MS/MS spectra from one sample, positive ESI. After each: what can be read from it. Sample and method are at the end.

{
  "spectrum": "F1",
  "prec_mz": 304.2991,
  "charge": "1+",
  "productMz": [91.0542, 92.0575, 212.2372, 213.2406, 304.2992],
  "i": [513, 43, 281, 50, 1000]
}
Likely Benzododecinium, CCCCCCCCCCCC[N+](C)(C)Cc1ccccc1 or a close isomer (C21H38N, [M]+). Likely class: Benzene and substituted derivatives. (p = 0.80). Eluted at 310 s.
Peak formulas, by exact mass: 91.0542 = C7H7+ | 212.2372 = C14H30N+ (loss of C7H8) | 304.2992 = precursor
Possible structures for C21H38N [M]+ (probability): Benzododecinium, CCCCCCCCCCCC[N+](C)(C)Cc1ccccc1 (0.80) | none of these (0.20)

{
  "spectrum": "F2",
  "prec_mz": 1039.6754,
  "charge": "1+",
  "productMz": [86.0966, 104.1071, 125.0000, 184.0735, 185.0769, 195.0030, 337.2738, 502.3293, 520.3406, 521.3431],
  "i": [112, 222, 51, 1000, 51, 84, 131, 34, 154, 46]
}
Best ion formula, uncertain: C52H101N2O14P2+. Likely class: Glycerophospholipids. (p = 0.84). Eluted at 301 s.
Peak formulas, by exact mass: 86.0966 = C5H12N+ | 104.1071 = C5H14NO+ | 125.0000 = C2H6O4P+ | 184.0735 = C5H15NO4P+ | 337.2738 = C21H37O3+

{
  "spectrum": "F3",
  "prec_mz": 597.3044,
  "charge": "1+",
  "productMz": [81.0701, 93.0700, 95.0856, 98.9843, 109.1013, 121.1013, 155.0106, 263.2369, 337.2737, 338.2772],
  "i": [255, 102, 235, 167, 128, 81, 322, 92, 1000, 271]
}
Tentatively the lipid LPI 18:2 (C27H49O12P, [M+H]+). (p = 0.65). Eluted at 295 s.
Peak formulas, by exact mass: 81.0701 = C6H9+ | 93.0700 = C7H9+ | 95.0856 = C7H11+ | 98.9843 = H4O4P+ | 109.1013 = C8H13+ | 121.1013 = C9H13+ | 155.0106 = C3H8O5P+ | 263.2369 = C18H31O+ | 337.2737 = C21H37O3+

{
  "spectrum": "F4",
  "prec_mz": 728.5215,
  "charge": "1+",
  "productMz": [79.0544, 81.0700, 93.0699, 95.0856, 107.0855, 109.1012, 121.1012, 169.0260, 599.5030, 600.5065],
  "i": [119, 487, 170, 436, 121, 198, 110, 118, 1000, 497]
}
Likely CCCCCC=CCC=CCCCCCCCC(=O)OCC(COP(=O)(O)OC)OC(=O)CCCCCCCC=CCC=CCCCCC or a close isomer (C40H71O8P, [M+NH4]+). (p = 0.72). Eluted at 316 s.
Peak formulas, by exact mass: 79.0544 = C6H7+ | 81.0700 = C6H9+ | 93.0699 = C7H9+ | 95.0856 = C7H11+ | 107.0855 = C8H11+ | 109.1012 = C8H13+ | 121.1012 = C9H13+ | 169.0260 = C4H10O5P+ | 599.5030 = C39H67O4+ (loss of CH8NO4P)
Possible structures for C40H71O8P [M+NH4]+ (probability): CCCCCC=CCC=CCCCCCCCC(=O)OCC(COP(=O)(O)OC)OC(=O)CCCCCCCC=CCC=CCCCCC (0.72) | CCC=CCC=CCC=CCCCCCCCCCC(=O)OC(COC(=O)CCCCCCCC=CCCCCCC)COP(=O)(O)OC (0.03) | none of these (0.25)

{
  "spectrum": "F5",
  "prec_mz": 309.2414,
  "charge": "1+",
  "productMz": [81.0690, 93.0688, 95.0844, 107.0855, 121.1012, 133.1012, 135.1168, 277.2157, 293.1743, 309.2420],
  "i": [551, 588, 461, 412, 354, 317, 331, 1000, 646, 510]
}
Likely the lipid FA 18:3;O methyl ester (C19H32O3, [M+H]+). (p = 0.72). Eluted at 317 s.
Peak formulas, by exact mass: 81.0690 = C6H9+ | 93.0688 = C7H9+ | 95.0844 = C7H11+ | 107.0855 = C8H11+ | 121.1012 = C9H13+ (loss of C10H20O3) | 133.1012 = C10H13+ (loss of C9H20O3) | 135.1168 = C10H15+ (loss of C9H18O3) | 277.2157 = C18H29O2+ (loss of CH4O) | 309.2420 = precursor

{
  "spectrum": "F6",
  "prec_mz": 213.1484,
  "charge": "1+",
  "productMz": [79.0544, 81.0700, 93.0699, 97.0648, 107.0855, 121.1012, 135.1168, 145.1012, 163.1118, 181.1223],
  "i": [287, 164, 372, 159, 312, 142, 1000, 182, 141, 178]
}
Likely formula C12H20O3 ([M+H]+, ion C12H21O3+). (p = 0.82). Eluted at 312 s.
Peak formulas, by exact mass: 79.0544 = C6H7+ (loss of C6H14O3) | 81.0700 = C6H9+ (loss of C6H12O3) | 93.0699 = C7H9+ (loss of C5H12O3) | 97.0648 = C6H9O+ (loss of C6H12O2) | 107.0855 = C8H11+ (loss of C4H10O3) | 121.1012 = C9H13+ (loss of C3H8O3) | 135.1168 = C10H15+ (loss of C2H6O3) | 145.1012 = C11H13+ (loss of CH8O3) | 163.1118 = C11H15O+ (loss of CH6O2) | 181.1223 = C11H17O2+ (loss of CH4O)

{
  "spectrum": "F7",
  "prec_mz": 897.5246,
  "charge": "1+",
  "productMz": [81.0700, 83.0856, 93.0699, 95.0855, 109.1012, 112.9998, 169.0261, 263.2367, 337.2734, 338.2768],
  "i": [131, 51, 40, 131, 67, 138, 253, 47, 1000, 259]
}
Likely formula C22H41O7P ([2M+H]+, ion C44H83O14P2+). This ion alone may not settle the call. (p = 0.82). Eluted at 315 s.
Peak formulas, by exact mass: 81.0700 = C6H9+ | 83.0856 = C6H11+ | 93.0699 = C7H9+ | 95.0855 = C7H11+ | 109.1012 = C8H13+ | 112.9998 = CH6O4P+ | 169.0261 = C4H10O5P+ | 263.2367 = C18H31O+ | 337.2734 = C21H37O3+

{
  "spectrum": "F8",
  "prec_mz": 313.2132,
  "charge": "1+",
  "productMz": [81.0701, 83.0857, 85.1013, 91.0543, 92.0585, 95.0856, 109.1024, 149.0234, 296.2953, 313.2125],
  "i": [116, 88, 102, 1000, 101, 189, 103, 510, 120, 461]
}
Best ion formula, uncertain: C16H29N2O4+. This scan alone may not settle the call. (p = 0.75). Eluted at 318 s.
Peak formulas, by exact mass: 81.0701 = C6H9+ | 83.0857 = C6H11+ | 85.1013 = C6H13+ | 91.0543 = C7H7+ | 95.0856 = C7H11+ | 109.1024 = C8H13+ | 149.0234 = C8H5O3+ (loss of C8H24N2O) | 313.2125 = precursor

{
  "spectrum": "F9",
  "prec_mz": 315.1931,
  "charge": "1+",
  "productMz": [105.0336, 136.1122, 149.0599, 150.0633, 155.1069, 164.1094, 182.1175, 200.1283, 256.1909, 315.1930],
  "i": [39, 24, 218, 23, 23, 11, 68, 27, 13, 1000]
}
[M+Na]+ of C18H28O3; best candidate, uncertain: 2-nonoxyethyl benzoate, CCCCCCCCCOCCOC(=O)c1ccccc1. (p = 0.66). Eluted at 300 s.
Peak formulas, by exact mass: 105.0336 = C7H5O+ | 149.0599 = C9H9O2+ (loss of C9H19NaO) | 155.1069 = C9H15O2+ (loss of C9H13NaO) | 315.1930 = precursor
Possible structures for C18H28O3 [M+Na]+ (probability): 2-nonoxyethyl benzoate, CCCCCCCCCOCCOC(=O)c1ccccc1 (0.66) | none of these (0.34)

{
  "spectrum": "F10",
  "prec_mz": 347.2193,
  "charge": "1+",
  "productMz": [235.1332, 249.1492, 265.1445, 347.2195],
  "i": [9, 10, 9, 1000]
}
Best ion formula, uncertain: C19H32NaO4+. This scan alone may not settle the call. (p = 0.79). Eluted at 314 s.
Peak formulas, by exact mass: 235.1332 = C14H19O3+ (loss of C5H13NaO) | 249.1492 = C15H21O3+ (loss of C4H11NaO) | 347.2195 = precursor

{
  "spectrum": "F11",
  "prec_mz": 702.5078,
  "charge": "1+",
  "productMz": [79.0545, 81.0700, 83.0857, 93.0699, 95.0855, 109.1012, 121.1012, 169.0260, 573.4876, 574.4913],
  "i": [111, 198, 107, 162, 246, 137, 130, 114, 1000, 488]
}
Best ion formula, uncertain: C38H73NO8P+. (p = 0.68). Eluted at 312 s.
Peak formulas, by exact mass: 79.0545 = C6H7+ | 81.0700 = C6H9+ | 83.0857 = C6H11+ | 93.0699 = C7H9+ | 95.0855 = C7H11+ | 109.1012 = C8H13+ | 121.1012 = C9H13+ | 169.0260 = C4H10O5P+ | 573.4876 = C37H65O4+ (loss of CH8NO4P)

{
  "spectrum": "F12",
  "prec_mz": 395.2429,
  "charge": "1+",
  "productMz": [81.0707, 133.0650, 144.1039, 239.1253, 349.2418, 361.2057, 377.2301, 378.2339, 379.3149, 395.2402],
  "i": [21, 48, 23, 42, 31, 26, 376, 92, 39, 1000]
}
Best ion formula, uncertain: C20H36NaO6+. (p = 0.51). Eluted at 294 s.
Peak formulas, by exact mass: 81.0707 = C6H9+ | 133.0650 = C9H9O+ | 239.1253 = C11H20NaO4+ (loss of C9H16O2) | 377.2301 = C20H34NaO5+ (loss of H2O) | 395.2402 = precursor
Possible structures for C20H36O6 [M+Na]+ (probability): 13,14-Dihydro-19R-hydroxy-PGE1, CC(O)CCCC(O)CCC1C(O)CC(=O)C1CCCCCCC(=O)O (0.06) | TXB1, CCCCCC(O)C=CC1OC(O)CC(O)C1CCCCCCC(=O)O (0.04) | none of these (0.90)

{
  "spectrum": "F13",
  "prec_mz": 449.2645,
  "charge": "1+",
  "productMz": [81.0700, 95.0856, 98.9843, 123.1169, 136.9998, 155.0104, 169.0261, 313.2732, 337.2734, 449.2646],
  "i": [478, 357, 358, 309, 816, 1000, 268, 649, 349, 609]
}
Tentatively CCCCCC=CCC=CCCCCCCCC(=O)OCC(O)COP(=O)(O)OC or a related isomer (C22H41O7P, [M+H]+). Likely class: Glycerophospholipids. This scan alone may not settle the call. (p = 0.52). Eluted at 311 s.
Peak formulas, by exact mass: 81.0700 = C6H9+ | 95.0856 = C7H11+ | 98.9843 = H4O4P+ | 123.1169 = C9H15+ | 136.9998 = C3H6O4P+ | 155.0104 = C3H8O5P+ | 169.0261 = C4H10O5P+ | 313.2732 = C19H37O3+ (loss of C3H5O4P) | 337.2734 = C21H37O3+ (loss of CH5O4P) | 449.2646 = precursor
Possible structures for C22H41O7P [M+H]+ (probability): CCCCCC=CCC=CCCCCCCCC(=O)OCC(O)COP(=O)(O)OC (0.36) | CCCCCC=CCC=CCCCCCCCC(=O)OC(CO)COP(=O)(O)OC (in silico) (0.04) | none of these (0.60)

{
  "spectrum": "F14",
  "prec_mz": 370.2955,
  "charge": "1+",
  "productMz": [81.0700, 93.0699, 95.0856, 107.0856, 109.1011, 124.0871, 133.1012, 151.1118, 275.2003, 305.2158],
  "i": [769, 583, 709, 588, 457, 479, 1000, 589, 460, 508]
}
Likely formula C21H36O4 ([M+NH4]+, ion C21H40NO4+). (p = 0.81). Eluted at 310 s.
Peak formulas, by exact mass: 81.0700 = C6H9+ | 93.0699 = C7H9+ | 95.0856 = C7H11+ | 107.0856 = C8H11+ | 109.1011 = C8H13+ | 133.1012 = C10H13+ | 151.1118 = C10H15O+ | 275.2003 = C18H27O2+ (loss of C3H13NO2)

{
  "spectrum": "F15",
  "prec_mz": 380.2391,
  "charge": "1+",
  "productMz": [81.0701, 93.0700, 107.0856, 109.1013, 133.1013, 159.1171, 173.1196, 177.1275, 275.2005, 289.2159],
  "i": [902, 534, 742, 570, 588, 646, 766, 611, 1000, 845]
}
Best ion formula, uncertain: C19H35NNaO5+. This ion alone may not settle the call. (p = 0.70). Eluted at 304 s.
Peak formulas, by exact mass: 81.0701 = C6H9+ | 93.0700 = C7H9+ | 107.0856 = C8H11+ | 109.1013 = C8H13+ | 133.1013 = C10H13+ | 159.1171 = C12H15+ | 173.1196 = C12H15N+• | 177.1275 = C12H17O+

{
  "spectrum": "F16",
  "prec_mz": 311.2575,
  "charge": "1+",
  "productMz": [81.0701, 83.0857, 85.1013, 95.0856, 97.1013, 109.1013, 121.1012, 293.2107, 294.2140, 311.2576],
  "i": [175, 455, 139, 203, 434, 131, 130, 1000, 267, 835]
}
The ion is C19H35O3+. Likely class: Glycerolipids. (p = 1.00). Eluted at 304 s.
Peak formulas, by exact mass: 81.0701 = C6H9+ | 83.0857 = C6H11+ | 85.1013 = C6H13+ | 95.0856 = C7H11+ | 97.1013 = C7H13+ | 109.1013 = C8H13+ | 121.1012 = C9H13+ (loss of C10H22O3) | 311.2576 = precursor

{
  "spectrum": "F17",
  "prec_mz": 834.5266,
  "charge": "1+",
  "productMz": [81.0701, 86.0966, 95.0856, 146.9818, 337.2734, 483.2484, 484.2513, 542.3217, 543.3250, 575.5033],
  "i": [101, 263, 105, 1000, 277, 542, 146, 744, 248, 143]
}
By mass alone: 95.0856 C7H11+, 86.0966 C5H12N+, 81.0701 C6H9+. Commonly read as 86.0966 (leucine or isoleucine immonium), though other structures fit. Eluted at 300 s.

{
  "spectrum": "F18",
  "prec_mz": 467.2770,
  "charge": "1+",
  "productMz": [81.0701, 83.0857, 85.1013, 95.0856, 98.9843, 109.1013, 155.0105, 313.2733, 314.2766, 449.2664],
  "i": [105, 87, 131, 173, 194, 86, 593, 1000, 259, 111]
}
Best ion formula, uncertain: C22H44O8P+. Likely class: Glycerophospholipids. (p = 0.86). Eluted at 307 s.
Peak formulas, by exact mass: 81.0701 = C6H9+ | 83.0857 = C6H11+ | 85.1013 = C6H13+ | 95.0856 = C7H11+ | 98.9843 = H4O4P+ | 109.1013 = C8H13+ | 155.0105 = C3H8O5P+ | 313.2733 = C19H37O3+ (loss of C3H7O5P) | 449.2664 = C22H42O7P+ (loss of H2O)

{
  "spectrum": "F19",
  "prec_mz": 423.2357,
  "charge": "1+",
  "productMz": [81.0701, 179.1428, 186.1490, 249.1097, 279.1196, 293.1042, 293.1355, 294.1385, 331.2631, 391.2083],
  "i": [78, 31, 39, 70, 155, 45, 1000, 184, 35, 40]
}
Likely formula C21H36O7 ([M+Na]+, ion C21H36NaO7+). This scan alone may not settle the call. (p = 0.71). Eluted at 316 s.
Peak formulas, by exact mass: 81.0701 = C6H9+ | 249.1097 = C12H18NaO4+ (loss of C9H18O3) | 279.1196 = C13H20NaO5+ (loss of C8H16O2) | 293.1355 = C14H22NaO5+ (loss of C7H14O2) | 391.2083 = C20H32NaO6+ (loss of CH4O)

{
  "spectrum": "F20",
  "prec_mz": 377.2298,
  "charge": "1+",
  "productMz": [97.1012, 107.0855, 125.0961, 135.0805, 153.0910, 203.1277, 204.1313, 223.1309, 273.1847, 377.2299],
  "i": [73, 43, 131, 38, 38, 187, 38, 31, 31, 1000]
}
Likely formula C20H34O5 ([M+Na]+, ion C20H34NaO5+). (p = 0.86). Eluted at 313 s.
Peak formulas, by exact mass: 97.1012 = C7H13+ | 107.0855 = C8H11+ | 125.0961 = C8H13O+ | 135.0805 = C9H11O+ | 153.0910 = C9H13O2+ | 203.1277 = C10H19O4+ (loss of C10H15NaO) | 223.1309 = C11H20NaO3+ (loss of C9H14O2) | 377.2299 = precursor
Possible structures for C20H34O5 [M+Na]+ (probability): Prostaglandin H1, CCCCCC(O)C=CC1C2CC(OO2)C1CCCCCCC(=O)O (0.11) | none of these (0.89)

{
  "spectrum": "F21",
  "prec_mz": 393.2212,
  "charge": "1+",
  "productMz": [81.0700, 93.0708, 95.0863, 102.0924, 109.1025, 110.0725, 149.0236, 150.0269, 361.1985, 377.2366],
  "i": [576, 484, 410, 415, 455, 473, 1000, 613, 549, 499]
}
By mass alone: 109.1025 C8H13+, 102.0924 C5H12NO+, 95.0863 C7H11+, 93.0708 C7H9+, 81.0700 C6H9+. Eluted at 302 s.

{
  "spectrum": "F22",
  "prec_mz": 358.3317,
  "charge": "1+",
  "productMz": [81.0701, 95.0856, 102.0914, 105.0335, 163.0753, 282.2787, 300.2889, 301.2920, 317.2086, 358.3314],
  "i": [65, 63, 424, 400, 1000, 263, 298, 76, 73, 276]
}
Likely formula C21H43NO3 ([M+H]+, ion C21H44NO3+). Eluted at 317 s.

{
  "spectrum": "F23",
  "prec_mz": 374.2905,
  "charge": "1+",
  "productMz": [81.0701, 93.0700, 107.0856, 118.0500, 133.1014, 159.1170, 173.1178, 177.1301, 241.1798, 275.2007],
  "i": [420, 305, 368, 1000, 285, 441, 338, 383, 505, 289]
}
The ion is C20H40NO5+. This scan alone may not settle the call. (p = 0.94). Eluted at 294 s.
Peak formulas, by exact mass: 81.0701 = C6H9+ | 93.0700 = C7H9+ | 107.0856 = C8H11+ | 133.1014 = C10H13+ | 159.1170 = C12H15+ | 173.1178 = C9H17O3+ | 241.1798 = C14H25O3+ (loss of C6H15NO2) | 275.2007 = C18H27O2+ (loss of C2H13NO3)

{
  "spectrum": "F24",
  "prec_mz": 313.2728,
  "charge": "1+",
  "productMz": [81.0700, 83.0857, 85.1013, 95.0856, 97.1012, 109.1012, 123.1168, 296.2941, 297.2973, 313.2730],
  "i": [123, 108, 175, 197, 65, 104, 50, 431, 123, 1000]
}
The ion is C19H37O3+. (p = 0.97). Eluted at 310 s.
Peak formulas, by exact mass: 81.0700 = C6H9+ | 83.0857 = C6H11+ | 85.1013 = C6H13+ | 95.0856 = C7H11+ | 97.1012 = C7H13+ | 109.1012 = C8H13+ | 123.1168 = C9H15+ (loss of C10H22O3) | 313.2730 = precursor

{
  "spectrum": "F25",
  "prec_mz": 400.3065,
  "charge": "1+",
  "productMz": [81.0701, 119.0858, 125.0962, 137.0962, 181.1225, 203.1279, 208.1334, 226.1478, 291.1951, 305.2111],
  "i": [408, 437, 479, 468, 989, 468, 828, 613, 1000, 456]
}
Best ion formula, uncertain: C22H42NO5+. (p = 0.88). Eluted at 302 s.
Peak formulas, by exact mass: 81.0701 = C6H9+ | 119.0858 = C9H11+ | 125.0962 = C8H13O+ | 137.0962 = C9H13O+ | 181.1225 = C11H17O2+ | 203.1279 = C10H19O4+ (loss of C12H23NO) | 208.1334 = C12H18NO2+ (loss of C10H24O3) | 305.2111 = C19H29O3+ (loss of C3H13NO2)

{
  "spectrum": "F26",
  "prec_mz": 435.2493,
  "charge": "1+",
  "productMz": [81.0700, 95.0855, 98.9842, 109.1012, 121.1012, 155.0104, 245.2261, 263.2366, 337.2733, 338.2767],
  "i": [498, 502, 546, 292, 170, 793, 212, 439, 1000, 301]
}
Tentatively the lipid LPA 18:2 (C21H39O7P, [M+H]+). (p = 0.57). Eluted at 311 s.
Peak formulas, by exact mass: 81.0700 = C6H9+ | 95.0855 = C7H11+ | 98.9842 = H4O4P+ | 109.1012 = C8H13+ | 121.1012 = C9H13+ | 155.0104 = C3H8O5P+ | 245.2261 = C18H29+ (loss of C3H11O7P) | 263.2366 = C18H31O+ (loss of C3H9O6P) | 337.2733 = C21H37O3+ (loss of H3PO4)

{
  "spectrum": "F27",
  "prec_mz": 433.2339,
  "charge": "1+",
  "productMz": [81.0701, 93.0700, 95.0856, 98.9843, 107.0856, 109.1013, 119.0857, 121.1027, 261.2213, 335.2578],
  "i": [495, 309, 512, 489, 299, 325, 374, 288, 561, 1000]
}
Likely formula C21H37O7P ([M+H]+, ion C21H38O7P+). Likely class: Glycerophospholipids. (p = 0.89). Eluted at 301 s.
Peak formulas, by exact mass: 81.0701 = C6H9+ | 93.0700 = C7H9+ | 95.0856 = C7H11+ | 98.9843 = H4O4P+ | 107.0856 = C8H11+ | 109.1013 = C8H13+ | 119.0857 = C9H11+ | 261.2213 = C18H29O+ (loss of C3H9O6P) | 335.2578 = C21H35O3+ (loss of H3PO4)

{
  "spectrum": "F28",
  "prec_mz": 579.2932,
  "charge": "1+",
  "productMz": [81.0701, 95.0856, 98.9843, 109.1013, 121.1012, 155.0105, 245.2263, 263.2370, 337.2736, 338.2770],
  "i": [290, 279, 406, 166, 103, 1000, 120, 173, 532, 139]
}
Best ion formula, uncertain: C27H48O11P+. Likely class: Glycerophospholipids. (p = 0.81). Eluted at 296 s.
Peak formulas, by exact mass: 81.0701 = C6H9+ | 95.0856 = C7H11+ | 98.9843 = H4O4P+ | 109.1013 = C8H13+ | 121.1012 = C9H13+ | 155.0105 = C3H8O5P+ | 245.2263 = C18H29+ | 263.2370 = C18H31O+ | 337.2736 = C21H37O3+

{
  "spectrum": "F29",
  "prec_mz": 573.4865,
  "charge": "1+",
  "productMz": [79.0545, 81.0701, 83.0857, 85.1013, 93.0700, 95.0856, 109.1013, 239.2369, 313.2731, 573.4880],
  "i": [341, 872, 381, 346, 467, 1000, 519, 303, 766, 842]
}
Candidate ion formulas, none certain: C37H65O4+ 0.54; C32H65N2O6+ 0.09. If C37H65O4+: peaks explained: 313.2731 C19H37O3+, 239.2369 C16H31O+, 109.1013 C8H13+, 95.0856 C7H11+, 93.0700 C7H9+, 85.1013 C6H13+, 83.0857 C6H11+, 81.0701 C6H9+, 79.0545 C6H7+. Eluted at 305 s.

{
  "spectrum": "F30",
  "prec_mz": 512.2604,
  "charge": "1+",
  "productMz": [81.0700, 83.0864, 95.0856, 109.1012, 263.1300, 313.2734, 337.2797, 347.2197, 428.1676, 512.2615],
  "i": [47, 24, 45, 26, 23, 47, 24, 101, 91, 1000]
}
By mass alone: 109.1012 C8H13+, 95.0856 C7H11+, 83.0864 C6H11+, 81.0700 C6H9+. Eluted at 314 s.

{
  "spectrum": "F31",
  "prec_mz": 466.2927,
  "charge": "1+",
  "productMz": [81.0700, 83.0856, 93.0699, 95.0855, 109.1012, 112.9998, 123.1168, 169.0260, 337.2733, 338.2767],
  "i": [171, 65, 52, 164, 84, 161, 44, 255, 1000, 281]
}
Tentatively CCCCCC=CCC=CCCCCCCCC(=O)OCC(O)COP(=O)(O)OC or a related isomer (C22H41O7P, [M+NH4]+). Likely class: Glycerophospholipids. (p = 0.52). Eluted at 314 s.
Peak formulas, by exact mass: 81.0700 = C6H9+ | 83.0856 = C6H11+ | 93.0699 = C7H9+ | 95.0855 = C7H11+ | 109.1012 = C8H13+ | 112.9998 = CH6O4P+ | 123.1168 = C9H15+ | 169.0260 = C4H10O5P+ | 337.2733 = C21H37O3+ (loss of CH8NO4P)
Possible structures for C22H41O7P [M+NH4]+ (probability): CCCCCC=CCC=CCCCCCCCC(=O)OCC(O)COP(=O)(O)OC (0.52) | CCCCCC=CCC=CCCCCCCCC(=O)OC(CO)COP(=O)(O)OC (in silico) (0.04) | none of these (0.44)

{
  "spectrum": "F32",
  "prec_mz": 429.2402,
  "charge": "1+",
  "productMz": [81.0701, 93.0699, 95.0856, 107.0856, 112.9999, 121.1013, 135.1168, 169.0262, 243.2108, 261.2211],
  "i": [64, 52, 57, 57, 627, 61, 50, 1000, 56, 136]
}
Candidate ion formulas, none certain: C22H38O6P+ 0.46. By mass alone: 121.1013 C9H13+, 107.0856 C8H11+, 95.0856 C7H11+, 93.0699 C7H9+, 81.0701 C6H9+. Eluted at 305 s.

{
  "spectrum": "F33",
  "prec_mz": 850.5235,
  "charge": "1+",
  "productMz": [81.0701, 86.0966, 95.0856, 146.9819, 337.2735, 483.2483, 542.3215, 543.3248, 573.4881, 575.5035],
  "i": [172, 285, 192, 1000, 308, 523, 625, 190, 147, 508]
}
By mass alone: 95.0856 C7H11+, 86.0966 C5H12N+, 81.0701 C6H9+. Eluted at 300 s.

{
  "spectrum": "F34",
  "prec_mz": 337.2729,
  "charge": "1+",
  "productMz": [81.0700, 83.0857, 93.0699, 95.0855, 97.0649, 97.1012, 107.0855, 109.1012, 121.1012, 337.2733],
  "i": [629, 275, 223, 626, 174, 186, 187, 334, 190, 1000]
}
Tentatively the lipid MG 18:2 (C21H38O4, [M+H-H2O]+). (p = 0.57). Eluted at 309 s.
Peak formulas, by exact mass: 81.0700 = C6H9+ | 83.0857 = C6H11+ | 93.0699 = C7H9+ | 95.0855 = C7H11+ | 97.0649 = C6H9O+ | 97.1012 = C7H13+ | 107.0855 = C8H11+ | 109.1012 = C8H13+ | 121.1012 = C9H13+ | 337.2733 = precursor

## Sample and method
Sample origin: Zea mays
Mass spectrometer: Q-Exactive
Preparation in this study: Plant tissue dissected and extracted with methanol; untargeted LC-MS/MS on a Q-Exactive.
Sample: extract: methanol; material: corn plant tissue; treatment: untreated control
Project: Corn-Bacillus Interaction V
Keywords: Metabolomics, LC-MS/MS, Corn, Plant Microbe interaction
